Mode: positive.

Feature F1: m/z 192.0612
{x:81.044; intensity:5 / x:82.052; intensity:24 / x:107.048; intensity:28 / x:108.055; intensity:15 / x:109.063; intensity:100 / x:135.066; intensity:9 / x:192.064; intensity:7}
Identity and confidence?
Formula candidates: C5H10N3O5+ (58% of fragment height). Top candidate: [M+H]+ of C5H9N3O5. RT = 208 s

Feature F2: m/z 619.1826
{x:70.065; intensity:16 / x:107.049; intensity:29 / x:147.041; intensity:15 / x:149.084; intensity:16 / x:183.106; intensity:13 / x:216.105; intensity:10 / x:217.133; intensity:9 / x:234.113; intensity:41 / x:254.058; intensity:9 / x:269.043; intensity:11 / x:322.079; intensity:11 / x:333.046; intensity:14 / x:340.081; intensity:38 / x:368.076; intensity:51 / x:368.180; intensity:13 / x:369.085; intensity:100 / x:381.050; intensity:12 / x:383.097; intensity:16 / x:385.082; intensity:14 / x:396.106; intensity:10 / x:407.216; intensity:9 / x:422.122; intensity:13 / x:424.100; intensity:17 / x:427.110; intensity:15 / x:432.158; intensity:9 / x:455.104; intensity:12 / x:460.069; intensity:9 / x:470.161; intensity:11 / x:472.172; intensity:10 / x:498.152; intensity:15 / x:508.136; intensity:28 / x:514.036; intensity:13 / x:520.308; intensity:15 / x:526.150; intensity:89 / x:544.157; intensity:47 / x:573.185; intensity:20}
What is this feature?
By mass alone: 70.065 C4H8N+. RT = 219 s

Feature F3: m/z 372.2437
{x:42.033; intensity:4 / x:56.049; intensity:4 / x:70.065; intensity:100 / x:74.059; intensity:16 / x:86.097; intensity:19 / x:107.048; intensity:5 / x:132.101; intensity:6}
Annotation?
By mass alone: 86.097 C5H12N+, 74.059 C3H8NO+, 70.065 C4H8N+. RT = 218 s

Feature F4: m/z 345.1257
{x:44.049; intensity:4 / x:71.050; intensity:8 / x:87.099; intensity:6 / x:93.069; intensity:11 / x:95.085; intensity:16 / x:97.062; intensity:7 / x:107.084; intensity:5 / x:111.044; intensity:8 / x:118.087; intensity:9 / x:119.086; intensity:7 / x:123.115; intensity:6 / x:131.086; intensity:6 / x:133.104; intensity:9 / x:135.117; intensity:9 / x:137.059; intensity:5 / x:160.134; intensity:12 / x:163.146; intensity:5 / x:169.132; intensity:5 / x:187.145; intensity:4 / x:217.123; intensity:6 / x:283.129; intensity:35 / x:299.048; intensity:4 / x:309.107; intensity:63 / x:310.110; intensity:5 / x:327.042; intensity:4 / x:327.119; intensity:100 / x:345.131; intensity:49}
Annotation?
By mass alone: 135.117 C10H15+, 131.086 C10H11+, 119.086 C9H11+, 118.087 C5H12NO2+, 93.069 C7H9+, 71.050 C4H7O+. RT = 230 s

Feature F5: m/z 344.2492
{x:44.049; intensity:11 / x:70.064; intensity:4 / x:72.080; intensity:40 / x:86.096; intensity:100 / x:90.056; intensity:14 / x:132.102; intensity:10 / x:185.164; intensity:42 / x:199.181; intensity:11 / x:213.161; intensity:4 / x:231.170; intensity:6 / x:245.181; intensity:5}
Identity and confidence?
By mass alone: 132.102 C6H14NO2+, 90.056 C3H8NO2+, 86.096 C5H12N+, 72.080 C4H10N+, 44.049 C2H6N+. RT = 215 s

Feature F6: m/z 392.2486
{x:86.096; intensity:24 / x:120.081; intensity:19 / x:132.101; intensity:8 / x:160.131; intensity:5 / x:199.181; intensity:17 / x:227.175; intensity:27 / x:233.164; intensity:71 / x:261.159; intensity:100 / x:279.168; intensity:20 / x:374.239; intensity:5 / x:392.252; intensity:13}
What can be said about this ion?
By mass alone: 120.081 C8H10N+, 86.096 C5H12N+. RT = 225 s

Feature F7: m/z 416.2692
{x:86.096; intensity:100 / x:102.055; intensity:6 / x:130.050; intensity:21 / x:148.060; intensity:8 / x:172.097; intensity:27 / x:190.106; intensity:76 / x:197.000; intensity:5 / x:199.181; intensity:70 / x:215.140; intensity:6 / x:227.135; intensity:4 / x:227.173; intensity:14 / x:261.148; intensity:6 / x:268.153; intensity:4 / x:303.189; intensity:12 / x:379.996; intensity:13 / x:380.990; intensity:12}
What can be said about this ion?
By mass alone: 130.050 C5H8NO3+, 102.055 C4H8NO2+, 86.096 C5H12N+. RT = 223 s

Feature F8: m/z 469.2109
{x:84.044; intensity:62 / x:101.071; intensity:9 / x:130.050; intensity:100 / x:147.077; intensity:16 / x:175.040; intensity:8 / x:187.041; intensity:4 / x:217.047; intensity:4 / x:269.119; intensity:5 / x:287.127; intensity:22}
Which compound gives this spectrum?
By mass alone: 130.050 C5H8NO3+, 101.071 C4H9N2O+, 84.044 C4H6NO+. RT = 205 s

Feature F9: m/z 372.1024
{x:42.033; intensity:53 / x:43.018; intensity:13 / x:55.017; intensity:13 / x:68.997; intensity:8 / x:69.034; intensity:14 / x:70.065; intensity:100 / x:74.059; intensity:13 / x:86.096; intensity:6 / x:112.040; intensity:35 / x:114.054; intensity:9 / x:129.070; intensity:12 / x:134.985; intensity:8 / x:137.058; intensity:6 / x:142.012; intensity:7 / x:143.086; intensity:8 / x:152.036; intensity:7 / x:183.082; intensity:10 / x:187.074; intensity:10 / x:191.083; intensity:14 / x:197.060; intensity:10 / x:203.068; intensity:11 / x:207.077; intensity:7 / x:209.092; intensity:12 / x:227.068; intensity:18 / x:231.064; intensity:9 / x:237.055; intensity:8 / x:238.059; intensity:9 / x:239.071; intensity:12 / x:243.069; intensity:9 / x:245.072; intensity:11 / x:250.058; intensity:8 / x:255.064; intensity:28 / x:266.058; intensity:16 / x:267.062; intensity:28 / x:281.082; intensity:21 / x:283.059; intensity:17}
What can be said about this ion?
By mass alone: 143.086 C11H11+, 129.070 C10H9+, 112.040 C5H6NO2+, 86.096 C5H12N+, 74.059 C3H8NO+, 70.065 C4H8N+, 69.034 C4H5O+, 43.018 C2H3O+, 42.033 C2H4N+. RT = 215 s

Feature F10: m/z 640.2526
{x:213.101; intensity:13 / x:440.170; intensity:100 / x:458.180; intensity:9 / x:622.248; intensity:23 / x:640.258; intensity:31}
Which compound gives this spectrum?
Formula candidates: C25H42N3O16+ (100% of fragment height). RT = 220 s

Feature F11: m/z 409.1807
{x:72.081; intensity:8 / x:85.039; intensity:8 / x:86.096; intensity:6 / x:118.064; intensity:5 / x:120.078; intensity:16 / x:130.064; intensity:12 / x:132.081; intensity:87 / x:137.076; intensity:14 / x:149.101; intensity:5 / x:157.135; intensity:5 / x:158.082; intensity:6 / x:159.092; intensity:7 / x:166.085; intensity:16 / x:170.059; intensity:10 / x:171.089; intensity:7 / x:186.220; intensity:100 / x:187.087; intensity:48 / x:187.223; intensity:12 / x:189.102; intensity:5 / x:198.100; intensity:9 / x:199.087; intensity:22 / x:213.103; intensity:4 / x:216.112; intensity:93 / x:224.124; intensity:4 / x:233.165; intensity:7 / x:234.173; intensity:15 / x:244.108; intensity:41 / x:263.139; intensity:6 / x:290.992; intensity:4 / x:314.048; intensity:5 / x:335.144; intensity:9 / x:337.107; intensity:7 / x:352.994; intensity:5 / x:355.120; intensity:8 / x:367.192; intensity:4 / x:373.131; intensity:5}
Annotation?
By mass alone: 132.081 C9H10N+, 86.096 C5H12N+, 85.039 C3H5N2O+, 72.081 C4H10N+. RT = 223 s

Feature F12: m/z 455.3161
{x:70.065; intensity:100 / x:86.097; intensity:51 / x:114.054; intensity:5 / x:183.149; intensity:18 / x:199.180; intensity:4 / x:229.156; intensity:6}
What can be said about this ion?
By mass alone: 86.097 C5H12N+, 70.065 C4H8N+. RT = 220 s

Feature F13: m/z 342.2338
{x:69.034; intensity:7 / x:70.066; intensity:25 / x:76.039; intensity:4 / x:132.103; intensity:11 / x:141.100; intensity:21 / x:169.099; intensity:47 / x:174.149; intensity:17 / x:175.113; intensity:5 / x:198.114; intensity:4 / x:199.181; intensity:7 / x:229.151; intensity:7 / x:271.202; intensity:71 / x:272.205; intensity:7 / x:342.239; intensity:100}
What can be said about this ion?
By mass alone: 76.039 C2H6NO2+, 70.066 C4H8N+, 69.034 C4H5O+. RT = 216 s

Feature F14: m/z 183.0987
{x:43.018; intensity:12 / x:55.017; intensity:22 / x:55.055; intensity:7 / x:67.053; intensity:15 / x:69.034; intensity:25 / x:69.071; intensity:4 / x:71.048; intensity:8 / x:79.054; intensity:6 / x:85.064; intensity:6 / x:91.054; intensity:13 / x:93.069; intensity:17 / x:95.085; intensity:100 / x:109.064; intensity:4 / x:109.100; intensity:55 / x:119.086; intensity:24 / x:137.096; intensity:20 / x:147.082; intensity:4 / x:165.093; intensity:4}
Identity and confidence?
By mass alone: 109.100 C8H13+, 55.055 C4H7+, 43.018 C2H3O+. RT = 235 s

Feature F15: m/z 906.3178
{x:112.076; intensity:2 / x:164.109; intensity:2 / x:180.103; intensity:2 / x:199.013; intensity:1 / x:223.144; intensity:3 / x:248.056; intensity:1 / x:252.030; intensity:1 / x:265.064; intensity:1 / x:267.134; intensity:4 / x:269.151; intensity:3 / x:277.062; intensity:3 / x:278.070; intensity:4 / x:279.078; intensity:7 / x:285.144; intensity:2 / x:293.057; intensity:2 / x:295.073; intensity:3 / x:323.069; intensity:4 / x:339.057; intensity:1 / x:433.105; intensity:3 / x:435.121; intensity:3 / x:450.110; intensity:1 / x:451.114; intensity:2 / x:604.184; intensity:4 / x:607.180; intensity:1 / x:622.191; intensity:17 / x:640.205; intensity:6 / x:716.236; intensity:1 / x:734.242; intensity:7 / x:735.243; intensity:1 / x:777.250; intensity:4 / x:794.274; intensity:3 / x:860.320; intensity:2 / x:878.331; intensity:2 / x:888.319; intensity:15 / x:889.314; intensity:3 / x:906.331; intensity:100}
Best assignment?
By mass alone: 112.076 C6H10NO+. RT = 229 s

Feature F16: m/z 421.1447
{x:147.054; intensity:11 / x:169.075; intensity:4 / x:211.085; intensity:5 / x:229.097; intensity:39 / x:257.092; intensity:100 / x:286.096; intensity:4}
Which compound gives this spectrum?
Formula candidates: C17H29N2O6S2+ (100% of fragment height). RT = 224 s

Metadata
Species: Penicillium atrosanguineum
MS platform: 6545 Q-TOF LC/MS
Preparation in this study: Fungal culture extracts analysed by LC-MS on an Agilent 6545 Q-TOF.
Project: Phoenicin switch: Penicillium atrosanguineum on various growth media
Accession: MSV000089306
